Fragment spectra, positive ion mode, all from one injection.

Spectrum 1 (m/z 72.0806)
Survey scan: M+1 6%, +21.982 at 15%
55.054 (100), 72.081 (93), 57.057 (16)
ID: Ion formula C4H10N+; adduct and structure open. Possibly formed in the source. RT 9.0 min. Energy setting: 50.
Fragment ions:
m/z 72.081 C4H10N+ (precursor)
m/z 55.054 C4H7+ loss of NH3

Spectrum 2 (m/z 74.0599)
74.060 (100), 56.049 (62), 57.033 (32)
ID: Ion C3H8NO+, likely [M+H]+ of C3H7NO; structure open. RT 9.0 min. Energy setting: 50.
Chance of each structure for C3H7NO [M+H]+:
0.39 Aminoacetone, CC(=O)CN
0.09 Propanamide, CCC(N)=O
0.03 2-aminoprop-2-en-1-ol, C=C(N)CO
0.49 other
Fragment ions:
m/z 74.060 C3H8NO+ (precursor)
m/z 57.033 C3H5O+ loss of NH3
m/z 56.049 C3H6N+ loss of H2O

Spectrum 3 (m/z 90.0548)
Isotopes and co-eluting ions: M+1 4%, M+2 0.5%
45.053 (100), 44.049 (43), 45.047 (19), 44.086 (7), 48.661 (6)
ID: Ion formula C3H8NO2+; adduct and structure open. Possibly formed in the source. Much of the strong signal is not assigned to this ion. RT 9.0 min. Energy setting: 50.

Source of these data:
Organism or sample type: Escherichia coli
Acquired on: Thermo Orbitrap Exploris 240
Sample: material: culture supernatant; time: 0 h; strain: clinical isolate; dose: 4x MIC
Study: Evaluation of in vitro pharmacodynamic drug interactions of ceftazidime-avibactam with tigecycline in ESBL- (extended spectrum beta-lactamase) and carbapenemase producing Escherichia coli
